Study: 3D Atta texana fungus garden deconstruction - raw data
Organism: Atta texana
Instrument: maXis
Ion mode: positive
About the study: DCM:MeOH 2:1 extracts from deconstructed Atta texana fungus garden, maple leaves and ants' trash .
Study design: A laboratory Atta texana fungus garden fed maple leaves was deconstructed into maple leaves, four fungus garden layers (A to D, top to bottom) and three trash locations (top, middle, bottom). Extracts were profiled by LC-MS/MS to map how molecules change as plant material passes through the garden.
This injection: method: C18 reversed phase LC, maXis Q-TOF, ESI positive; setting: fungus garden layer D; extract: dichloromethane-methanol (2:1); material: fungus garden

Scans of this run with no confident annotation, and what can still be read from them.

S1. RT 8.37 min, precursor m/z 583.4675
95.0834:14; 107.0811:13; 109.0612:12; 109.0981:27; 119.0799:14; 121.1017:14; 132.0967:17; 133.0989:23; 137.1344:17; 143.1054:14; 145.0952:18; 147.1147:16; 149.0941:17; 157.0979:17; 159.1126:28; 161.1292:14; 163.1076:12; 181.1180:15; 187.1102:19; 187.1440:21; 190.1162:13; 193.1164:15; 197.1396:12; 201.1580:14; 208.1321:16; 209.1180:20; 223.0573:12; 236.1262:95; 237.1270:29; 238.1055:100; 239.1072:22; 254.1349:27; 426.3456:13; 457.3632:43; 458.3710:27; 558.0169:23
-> Fragments with one fitting formula: 163.1076 C6H15N2O3+, 159.1126 C7H15N2O2+, 107.0811 C3H11N2O2+. No formula scored well. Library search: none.

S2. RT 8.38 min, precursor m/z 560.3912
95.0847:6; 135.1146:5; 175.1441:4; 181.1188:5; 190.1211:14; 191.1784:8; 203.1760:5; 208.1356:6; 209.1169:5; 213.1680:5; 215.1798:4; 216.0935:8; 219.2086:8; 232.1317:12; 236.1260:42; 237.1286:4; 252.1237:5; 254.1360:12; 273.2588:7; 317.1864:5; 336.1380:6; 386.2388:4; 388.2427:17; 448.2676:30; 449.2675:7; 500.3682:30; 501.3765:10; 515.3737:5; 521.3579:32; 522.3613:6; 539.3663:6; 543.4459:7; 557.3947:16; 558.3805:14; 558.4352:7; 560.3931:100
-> Ion C31H55NNaO6+, likely [M+Na]+ of C31H55NO6; structure open. A better scan would help confirm this. (p = 0.70).
Fragment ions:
  95.0847 C7H11+
  181.1188 C9H18NaO2+
  191.1784 C14H23+
  209.1169 C12H17O3+
  215.1798 C16H23+
  216.0935 C17H12+•
  232.1317 C12H19NNaO2+
  236.1260 C11H19NNaO3+
  252.1237 C13H18NO4+
  254.1360 C11H21NNaO4+
  273.2588 C20H33+
  448.2676 C23H39NNaO6+
  500.3682 C29H51NNaO4+
  501.3765 C29H52NNaO4+•
  560.3931 C31H55NNaO6+ precursor

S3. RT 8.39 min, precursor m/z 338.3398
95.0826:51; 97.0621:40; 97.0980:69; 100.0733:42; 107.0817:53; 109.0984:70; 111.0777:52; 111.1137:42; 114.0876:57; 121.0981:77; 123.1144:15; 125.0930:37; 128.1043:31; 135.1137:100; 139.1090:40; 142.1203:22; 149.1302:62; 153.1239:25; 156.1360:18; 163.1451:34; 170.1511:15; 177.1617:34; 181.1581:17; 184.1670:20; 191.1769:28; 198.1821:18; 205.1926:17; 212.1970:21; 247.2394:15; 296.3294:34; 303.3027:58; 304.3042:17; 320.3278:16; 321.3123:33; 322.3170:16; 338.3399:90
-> Tentative composition C22H44NO+. A better scan would help confirm this. Some main peaks are unassigned, so the spectrum may be mixed.

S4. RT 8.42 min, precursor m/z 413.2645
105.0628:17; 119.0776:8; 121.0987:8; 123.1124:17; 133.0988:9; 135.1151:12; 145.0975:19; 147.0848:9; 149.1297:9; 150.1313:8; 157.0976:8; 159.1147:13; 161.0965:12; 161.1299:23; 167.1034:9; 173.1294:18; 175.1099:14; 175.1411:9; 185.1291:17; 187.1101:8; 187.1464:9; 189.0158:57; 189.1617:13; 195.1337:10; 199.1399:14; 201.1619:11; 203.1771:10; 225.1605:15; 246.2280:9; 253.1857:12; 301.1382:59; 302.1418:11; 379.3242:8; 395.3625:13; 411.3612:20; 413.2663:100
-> Ion formula C24H38NaO4+; adduct and structure open. Likely class: Benzene and substituted derivatives. A better scan would help confirm this. (p = 0.96).
Fragment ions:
  161.0965 C11H13O+
  167.1034 C8H16NaO2+
  175.1099 C10H16NaO+
  187.1101 C11H16NaO+
  189.0158 C8H6NaO4+
  413.2663 C24H38NaO4+ precursor

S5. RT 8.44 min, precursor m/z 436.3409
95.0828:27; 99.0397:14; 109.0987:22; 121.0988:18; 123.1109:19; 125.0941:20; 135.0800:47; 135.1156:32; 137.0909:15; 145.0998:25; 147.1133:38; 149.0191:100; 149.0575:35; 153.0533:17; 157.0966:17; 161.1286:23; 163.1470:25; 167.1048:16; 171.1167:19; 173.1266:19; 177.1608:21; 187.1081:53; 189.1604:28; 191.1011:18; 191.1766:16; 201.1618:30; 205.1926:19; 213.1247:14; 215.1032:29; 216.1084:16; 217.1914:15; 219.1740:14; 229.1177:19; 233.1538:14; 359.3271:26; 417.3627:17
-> Tentative composition C26H46NO4+. Some main peaks are unassigned, so the spectrum may be mixed.

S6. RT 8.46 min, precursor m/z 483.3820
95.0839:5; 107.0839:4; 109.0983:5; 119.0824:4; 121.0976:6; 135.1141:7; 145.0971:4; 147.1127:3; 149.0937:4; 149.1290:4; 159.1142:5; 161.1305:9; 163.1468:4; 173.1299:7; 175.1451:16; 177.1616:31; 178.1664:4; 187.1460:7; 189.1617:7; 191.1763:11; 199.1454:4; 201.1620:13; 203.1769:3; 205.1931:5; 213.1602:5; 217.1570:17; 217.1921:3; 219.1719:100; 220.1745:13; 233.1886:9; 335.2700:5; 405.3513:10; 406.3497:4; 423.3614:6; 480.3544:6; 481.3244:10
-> Ion formula C32H51O3+; adduct and structure open. A better scan would help confirm this. Some main peaks are unassigned, so the spectrum may be mixed.

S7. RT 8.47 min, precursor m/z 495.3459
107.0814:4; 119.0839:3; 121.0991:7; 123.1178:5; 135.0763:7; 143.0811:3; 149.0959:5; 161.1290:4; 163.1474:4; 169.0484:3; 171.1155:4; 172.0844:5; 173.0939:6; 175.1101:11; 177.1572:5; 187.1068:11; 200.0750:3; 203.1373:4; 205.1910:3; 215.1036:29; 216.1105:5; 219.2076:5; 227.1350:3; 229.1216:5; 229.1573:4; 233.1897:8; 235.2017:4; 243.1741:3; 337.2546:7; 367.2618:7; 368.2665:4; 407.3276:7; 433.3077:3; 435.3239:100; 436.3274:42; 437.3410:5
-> Tentative composition C32H47O4+. (p = 0.87).
Fragment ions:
  149.0959 C10H13O+
  163.1474 C12H19+
  229.1216 C15H17O2+
  229.1573 C16H21O+
  233.1897 C16H25O+
  367.2618 C25H35O2+
  435.3239 C30H43O2+
  437.3410 C30H45O2+

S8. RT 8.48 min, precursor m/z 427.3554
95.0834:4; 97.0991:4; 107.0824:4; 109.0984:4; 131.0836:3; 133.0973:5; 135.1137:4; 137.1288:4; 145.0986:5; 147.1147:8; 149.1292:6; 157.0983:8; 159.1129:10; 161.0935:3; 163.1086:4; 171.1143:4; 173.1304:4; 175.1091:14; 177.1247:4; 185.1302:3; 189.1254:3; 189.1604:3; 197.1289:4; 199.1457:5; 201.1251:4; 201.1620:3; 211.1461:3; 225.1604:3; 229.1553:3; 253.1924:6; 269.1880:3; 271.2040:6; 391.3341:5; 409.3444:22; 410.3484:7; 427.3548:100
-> Ion formula C29H47O2+; adduct and structure open. A better scan would help confirm this.

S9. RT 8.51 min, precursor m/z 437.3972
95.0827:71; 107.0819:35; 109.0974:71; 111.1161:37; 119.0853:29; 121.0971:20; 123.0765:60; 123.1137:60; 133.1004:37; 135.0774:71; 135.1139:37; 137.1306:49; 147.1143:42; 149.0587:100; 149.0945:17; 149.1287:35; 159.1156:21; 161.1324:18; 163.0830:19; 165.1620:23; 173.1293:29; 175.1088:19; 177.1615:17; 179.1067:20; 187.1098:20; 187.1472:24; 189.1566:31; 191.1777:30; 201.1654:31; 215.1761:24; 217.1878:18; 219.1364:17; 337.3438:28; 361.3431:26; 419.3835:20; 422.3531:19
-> Ion formula C28H53O3+; adduct and structure open. A better scan would help confirm this. Some main peaks are unassigned, so the spectrum may be mixed.

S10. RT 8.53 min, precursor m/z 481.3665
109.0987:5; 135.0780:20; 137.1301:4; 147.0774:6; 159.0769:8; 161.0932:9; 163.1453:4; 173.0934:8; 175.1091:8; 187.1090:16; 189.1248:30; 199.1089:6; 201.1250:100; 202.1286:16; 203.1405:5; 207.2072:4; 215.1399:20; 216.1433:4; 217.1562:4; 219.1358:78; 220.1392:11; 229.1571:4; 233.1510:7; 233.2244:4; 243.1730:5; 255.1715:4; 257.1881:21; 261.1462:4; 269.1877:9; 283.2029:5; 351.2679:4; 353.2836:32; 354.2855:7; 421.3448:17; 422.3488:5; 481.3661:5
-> Tentative composition C32H49O3+. A better scan would help confirm this. Some main peaks are unassigned, so the spectrum may be mixed.

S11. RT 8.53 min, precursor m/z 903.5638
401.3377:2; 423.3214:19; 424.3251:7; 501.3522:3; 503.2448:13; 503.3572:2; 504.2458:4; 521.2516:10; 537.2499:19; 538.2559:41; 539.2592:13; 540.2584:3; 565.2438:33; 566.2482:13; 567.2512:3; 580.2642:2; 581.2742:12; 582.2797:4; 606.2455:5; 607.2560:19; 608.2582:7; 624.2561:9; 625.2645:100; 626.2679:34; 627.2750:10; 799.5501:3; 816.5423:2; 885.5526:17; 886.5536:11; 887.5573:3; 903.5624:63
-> Tentatively C=Cc1c(C)c2cc3nc(c4c5nc(cc6[nH]c(cc1[nH]2)c(C)c6CC)C(C)=C5C(=O)OC4(O)C(=O)OC)C(CCC(=O)OCC=C(C)CCCC(C)CCCC(C)CCCC(C)C)C3C or a related isomer (C55H74N4O7, [M+H]+). A better scan would help confirm this. (p = 0.56).
Ranked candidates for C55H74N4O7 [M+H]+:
  C=Cc1c(C)c2cc3nc(c4c5nc(cc6[nH]c(cc1[nH]2)c(C)c6CC)C(C)=C5C(=O)OC4(O)C(=O)OC)C(CCC(=O)OCC=C(C)CCCC(C)CCCC(C)CCCC(C)C)C3C: 0.56
  other: 0.44
Fragment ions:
  423.3214 C24H43N2O4+
  537.2499 C32H33N4O4+
  565.2438 C33H33N4O5+
  581.2742 C34H37N4O5+
  606.2455 C37H36NO7+
  607.2560 C35H35N4O6+
  625.2645 C35H37N4O7+
  885.5526 C55H73N4O6+
  903.5624 C55H75N4O7+ precursor

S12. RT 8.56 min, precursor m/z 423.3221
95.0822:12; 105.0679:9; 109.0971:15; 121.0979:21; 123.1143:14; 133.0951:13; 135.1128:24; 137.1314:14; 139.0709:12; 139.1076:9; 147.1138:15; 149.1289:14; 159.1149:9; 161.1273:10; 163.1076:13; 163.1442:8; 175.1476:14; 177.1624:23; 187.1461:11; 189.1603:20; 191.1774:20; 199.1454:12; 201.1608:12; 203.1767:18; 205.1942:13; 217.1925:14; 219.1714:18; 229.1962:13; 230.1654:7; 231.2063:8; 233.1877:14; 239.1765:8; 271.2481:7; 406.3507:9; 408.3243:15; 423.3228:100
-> Ion C27H44NaO2+, likely [M+Na]+ of C27H44O2; structure open. This ion alone may not settle the call. (p = 0.73).
Fragment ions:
  137.1314 C10H17+
  175.1476 C13H19+
  205.1942 C15H25+
  219.1714 C13H24NaO+
  230.1654 C16H22O+•
  233.1877 C14H26NaO+
  423.3228 C27H44NaO2+ precursor

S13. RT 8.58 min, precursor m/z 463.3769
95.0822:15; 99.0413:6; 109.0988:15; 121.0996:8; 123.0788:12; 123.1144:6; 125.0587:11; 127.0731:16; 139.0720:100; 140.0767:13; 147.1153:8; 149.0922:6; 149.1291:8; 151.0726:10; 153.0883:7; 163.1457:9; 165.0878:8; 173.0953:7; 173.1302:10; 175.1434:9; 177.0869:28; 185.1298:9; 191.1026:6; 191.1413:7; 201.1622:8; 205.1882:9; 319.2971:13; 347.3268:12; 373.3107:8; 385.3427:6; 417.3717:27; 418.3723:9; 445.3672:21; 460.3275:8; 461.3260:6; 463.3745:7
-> Ion formula C29H51O4+; adduct and structure open. A better scan would help confirm this. Some main peaks are unassigned, so the spectrum may be mixed.

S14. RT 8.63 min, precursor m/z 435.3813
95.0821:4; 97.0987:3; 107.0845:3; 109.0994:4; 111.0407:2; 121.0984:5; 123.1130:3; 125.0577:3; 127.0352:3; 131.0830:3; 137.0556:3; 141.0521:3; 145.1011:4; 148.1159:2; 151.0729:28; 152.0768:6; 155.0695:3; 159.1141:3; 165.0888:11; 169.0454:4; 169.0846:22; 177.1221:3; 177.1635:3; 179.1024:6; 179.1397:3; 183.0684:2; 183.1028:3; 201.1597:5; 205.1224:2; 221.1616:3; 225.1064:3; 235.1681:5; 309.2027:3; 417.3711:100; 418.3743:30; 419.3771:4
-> Tentative composition C28H51O3+. (p = 0.75).
Fragment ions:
  235.1681 C15H23O2+
  417.3711 C28H49O2+

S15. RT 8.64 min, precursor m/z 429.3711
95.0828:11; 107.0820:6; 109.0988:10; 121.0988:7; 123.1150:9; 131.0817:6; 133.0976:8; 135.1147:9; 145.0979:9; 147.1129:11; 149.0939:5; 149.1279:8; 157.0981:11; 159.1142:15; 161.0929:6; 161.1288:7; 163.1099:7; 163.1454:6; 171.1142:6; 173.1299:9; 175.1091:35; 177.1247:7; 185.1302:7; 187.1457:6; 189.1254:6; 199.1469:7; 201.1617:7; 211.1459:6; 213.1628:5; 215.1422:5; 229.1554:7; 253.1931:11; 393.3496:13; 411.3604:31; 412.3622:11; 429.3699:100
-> Ion formula C29H49O2+; adduct and structure open. A better scan would help confirm this.

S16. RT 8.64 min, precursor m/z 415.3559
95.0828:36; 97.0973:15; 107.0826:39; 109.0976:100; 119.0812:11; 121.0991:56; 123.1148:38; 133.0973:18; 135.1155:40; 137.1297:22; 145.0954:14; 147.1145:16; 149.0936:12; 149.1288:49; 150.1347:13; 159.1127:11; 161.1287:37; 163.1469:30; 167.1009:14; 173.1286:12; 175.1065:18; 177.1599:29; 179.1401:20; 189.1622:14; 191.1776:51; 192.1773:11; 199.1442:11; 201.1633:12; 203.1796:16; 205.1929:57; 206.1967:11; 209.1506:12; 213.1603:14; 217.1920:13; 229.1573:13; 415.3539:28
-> Fragments with one fitting formula: 159.1127 C7H15N2O2+, 119.0812 C4H11N2O2+. No formula scored well. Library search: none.
